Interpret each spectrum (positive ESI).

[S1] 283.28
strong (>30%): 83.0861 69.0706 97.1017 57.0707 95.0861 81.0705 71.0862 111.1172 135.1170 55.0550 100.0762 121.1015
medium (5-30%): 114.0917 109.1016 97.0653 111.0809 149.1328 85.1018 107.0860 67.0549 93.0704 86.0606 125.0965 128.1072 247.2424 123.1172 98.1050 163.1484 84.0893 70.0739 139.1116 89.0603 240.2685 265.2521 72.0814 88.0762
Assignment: No annotation. tR 494 s.

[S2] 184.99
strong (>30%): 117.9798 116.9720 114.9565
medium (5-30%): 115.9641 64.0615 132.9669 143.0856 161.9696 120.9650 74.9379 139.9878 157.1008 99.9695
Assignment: Likely inorganic or metal-containing ion. tR 493 s.

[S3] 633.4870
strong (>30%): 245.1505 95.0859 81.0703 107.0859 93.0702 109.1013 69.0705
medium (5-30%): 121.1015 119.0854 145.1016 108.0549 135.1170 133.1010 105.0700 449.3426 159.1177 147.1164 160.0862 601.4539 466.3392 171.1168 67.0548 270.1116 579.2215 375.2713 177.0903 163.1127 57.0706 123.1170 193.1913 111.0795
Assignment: Low-mass fragments fit 171.1168 C13H15+, 145.1016 C11H13+, 135.1170 C10H15+, 133.1010 C10H13+, 123.1170 C9H15+, 119.0854 C9H11+, 109.1013 C8H13+, 107.0859 C8H11+, 105.0700 C8H9+, 95.0859 C7H11+, 93.0702 C7H9+, 81.0703 C6H9+, 67.0548 C5H7+. tR 498 s.

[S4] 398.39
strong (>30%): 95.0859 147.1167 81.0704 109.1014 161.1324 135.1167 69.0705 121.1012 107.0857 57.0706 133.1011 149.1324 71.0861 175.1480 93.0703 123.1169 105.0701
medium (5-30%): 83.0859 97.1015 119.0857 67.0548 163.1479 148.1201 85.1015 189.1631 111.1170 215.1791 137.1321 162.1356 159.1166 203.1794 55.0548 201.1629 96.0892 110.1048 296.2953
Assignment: Low-mass fragments fit 163.1479 C12H19+, 161.1324 C12H17+, 159.1166 C12H15+, 149.1324 C11H17+, 147.1167 C11H15+, 135.1167 C10H15+, 133.1011 C10H13+, 123.1169 C9H15+, 119.0857 C9H11+, 111.1170 C8H15+, 109.1014 C8H13+, 107.0857 C8H11+, 105.0701 C8H9+, 97.1015 C7H13+, 95.0859 C7H11+, 93.0703 C7H9+, 85.1015 C6H13+, 83.0859 C6H11+, 81.0704 C6H9+, 71.0861 C5H11+. tR 493 s.

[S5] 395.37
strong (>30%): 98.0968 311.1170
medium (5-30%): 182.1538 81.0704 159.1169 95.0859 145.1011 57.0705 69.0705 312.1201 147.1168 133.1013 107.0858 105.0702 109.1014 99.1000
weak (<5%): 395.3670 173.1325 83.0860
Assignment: Low-mass fragments fit 159.1169 C12H15+, 147.1168 C11H15+, 145.1011 C11H13+, 133.1013 C10H13+, 109.1014 C8H13+, 107.0858 C8H11+, 105.0702 C8H9+, 98.0968 C6H12N+, 95.0859 C7H11+, 81.0704 C6H9+. tR 498 s.

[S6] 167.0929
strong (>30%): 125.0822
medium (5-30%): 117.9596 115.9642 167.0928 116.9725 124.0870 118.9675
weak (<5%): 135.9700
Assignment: Low-mass fragments fit 125.0822 C5H9N4+, 124.0870 C6H10N3+. tR 496 s.

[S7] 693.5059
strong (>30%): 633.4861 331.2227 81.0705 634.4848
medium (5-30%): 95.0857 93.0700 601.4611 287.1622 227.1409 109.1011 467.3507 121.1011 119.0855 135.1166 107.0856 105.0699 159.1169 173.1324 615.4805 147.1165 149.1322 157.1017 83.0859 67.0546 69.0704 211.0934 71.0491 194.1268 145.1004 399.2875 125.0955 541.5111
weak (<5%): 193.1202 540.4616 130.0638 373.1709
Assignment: Low-mass fragments fit 173.1324 C13H17+, 159.1169 C12H15+, 157.1017 C12H13+, 135.1166 C10H15+, 119.0855 C9H11+, 109.1011 C8H13+, 107.0856 C8H11+, 105.0699 C8H9+, 95.0857 C7H11+, 93.0700 C7H9+, 83.0859 C6H11+, 71.0491 C4H7O+, 69.0704 C5H9+, 67.0546 C5H7+. tR 496 s.

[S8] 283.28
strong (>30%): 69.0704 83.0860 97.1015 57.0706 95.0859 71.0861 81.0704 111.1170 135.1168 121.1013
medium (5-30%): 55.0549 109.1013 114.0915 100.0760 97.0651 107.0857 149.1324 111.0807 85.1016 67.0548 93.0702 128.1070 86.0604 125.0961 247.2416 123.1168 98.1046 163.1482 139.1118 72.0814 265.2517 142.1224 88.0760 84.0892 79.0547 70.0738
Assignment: Low-mass fragments fit 83.0860 C6H11+, 81.0704 C6H9+, 79.0547 C6H7+, 71.0861 C5H11+, 69.0704 C5H9+. tR 491 s.

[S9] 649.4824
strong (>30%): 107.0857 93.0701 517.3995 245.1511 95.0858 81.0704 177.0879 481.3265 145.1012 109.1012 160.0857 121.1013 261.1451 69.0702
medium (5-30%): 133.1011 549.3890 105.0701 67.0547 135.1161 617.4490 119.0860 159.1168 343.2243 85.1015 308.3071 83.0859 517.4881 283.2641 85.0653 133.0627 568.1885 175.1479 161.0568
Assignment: Low-mass fragments fit 159.1168 C12H15+, 145.1012 C11H13+, 133.1011 C10H13+, 119.0860 C9H11+, 109.1012 C8H13+, 107.0857 C8H11+, 105.0701 C8H9+, 95.0858 C7H11+, 93.0701 C7H9+, 85.1015 C6H13+, 85.0653 C5H9O+, 83.0859 C6H11+, 81.0704 C6H9+, 69.0702 C5H9+, 67.0547 C5H7+. tR 498 s.

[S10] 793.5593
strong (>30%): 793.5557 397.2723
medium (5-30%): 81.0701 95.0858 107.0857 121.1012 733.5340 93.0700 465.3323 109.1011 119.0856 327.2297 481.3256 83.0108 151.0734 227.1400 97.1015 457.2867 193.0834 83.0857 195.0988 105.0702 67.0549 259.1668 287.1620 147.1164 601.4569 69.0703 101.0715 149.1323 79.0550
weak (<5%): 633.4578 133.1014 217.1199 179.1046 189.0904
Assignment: Low-mass fragments fit 149.1323 C11H17+, 133.1014 C10H13+, 119.0856 C9H11+, 109.1011 C8H13+, 107.0857 C8H11+, 105.0702 C8H9+, 101.0715 C4H9N2O+, 97.1015 C7H13+, 95.0858 C7H11+, 93.0700 C7H9+, 83.0857 C6H11+, 81.0701 C6H9+, 69.0703 C5H9+. tR 492 s.

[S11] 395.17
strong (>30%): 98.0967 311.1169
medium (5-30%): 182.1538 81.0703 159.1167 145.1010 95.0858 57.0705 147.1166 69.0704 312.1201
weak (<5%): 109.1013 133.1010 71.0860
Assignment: Low-mass fragments fit 159.1167 C12H15+, 147.1166 C11H15+, 145.1010 C11H13+, 98.0967 C6H12N+, 95.0858 C7H11+, 81.0703 C6H9+, 69.0704 C5H9+. tR 493 s.

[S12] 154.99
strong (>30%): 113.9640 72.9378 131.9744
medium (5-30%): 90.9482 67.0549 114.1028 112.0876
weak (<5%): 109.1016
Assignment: Likely inorganic or metal-containing ion. tR 492 s.

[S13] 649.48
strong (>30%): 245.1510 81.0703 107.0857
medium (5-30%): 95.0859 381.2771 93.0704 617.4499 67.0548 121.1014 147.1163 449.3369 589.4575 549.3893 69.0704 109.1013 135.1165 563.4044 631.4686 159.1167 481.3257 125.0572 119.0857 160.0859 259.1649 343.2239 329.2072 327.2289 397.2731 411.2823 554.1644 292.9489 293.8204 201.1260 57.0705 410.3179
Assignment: Low-mass fragments fit 159.1167 C12H15+, 135.1165 C10H15+, 119.0857 C9H11+, 109.1013 C8H13+, 107.0857 C8H11+, 95.0859 C7H11+, 93.0704 C7H9+, 81.0703 C6H9+, 69.0704 C5H9+. tR 494 s.

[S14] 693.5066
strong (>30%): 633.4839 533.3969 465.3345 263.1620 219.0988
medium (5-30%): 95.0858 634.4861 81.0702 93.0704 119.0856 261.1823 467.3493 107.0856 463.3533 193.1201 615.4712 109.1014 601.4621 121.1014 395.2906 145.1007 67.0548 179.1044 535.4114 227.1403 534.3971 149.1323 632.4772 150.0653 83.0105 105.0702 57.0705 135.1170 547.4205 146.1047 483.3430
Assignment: Low-mass fragments fit 149.1323 C11H17+, 135.1170 C10H15+, 119.0856 C9H11+, 109.1014 C8H13+, 107.0856 C8H11+, 105.0702 C8H9+, 95.0858 C7H11+, 93.0704 C7H9+, 81.0702 C6H9+, 67.0548 C5H7+. tR 499 s.

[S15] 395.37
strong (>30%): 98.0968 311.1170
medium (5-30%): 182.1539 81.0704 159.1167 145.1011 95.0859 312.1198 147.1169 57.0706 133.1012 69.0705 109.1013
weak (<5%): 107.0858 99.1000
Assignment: Low-mass fragments fit 159.1167 C12H15+, 147.1169 C11H15+, 145.1011 C11H13+, 133.1012 C10H13+, 109.1013 C8H13+, 98.0968 C6H12N+, 95.0859 C7H11+, 81.0704 C6H9+. tR 494 s.

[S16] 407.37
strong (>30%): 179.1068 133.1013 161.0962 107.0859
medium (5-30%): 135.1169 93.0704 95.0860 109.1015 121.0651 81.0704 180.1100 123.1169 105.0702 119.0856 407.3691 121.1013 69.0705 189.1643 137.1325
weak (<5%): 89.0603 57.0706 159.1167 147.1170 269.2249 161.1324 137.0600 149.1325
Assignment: Low-mass fragments fit 137.1325 C10H17+, 135.1169 C10H15+, 133.1013 C10H13+, 123.1169 C9H15+, 121.0651 C8H9O+, 119.0856 C9H11+, 109.1015 C8H13+, 107.0859 C8H11+, 105.0702 C8H9+, 95.0860 C7H11+, 93.0704 C7H9+, 81.0704 C6H9+. tR 496 s.

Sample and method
Organism: Euphorbiaceae
Instrument: Q-Exactive Plus
Preparation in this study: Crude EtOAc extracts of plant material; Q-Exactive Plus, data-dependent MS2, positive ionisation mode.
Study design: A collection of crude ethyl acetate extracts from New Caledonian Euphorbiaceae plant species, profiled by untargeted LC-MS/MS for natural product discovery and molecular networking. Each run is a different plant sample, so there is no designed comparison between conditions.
Setting: New Caledonia
Material: plant crude extract
Extract: ethyl acetate
Method: Q-Exactive Plus, ddMS2, positive mode
Data set: New Caledonian Euphorbiaceae part1
Repository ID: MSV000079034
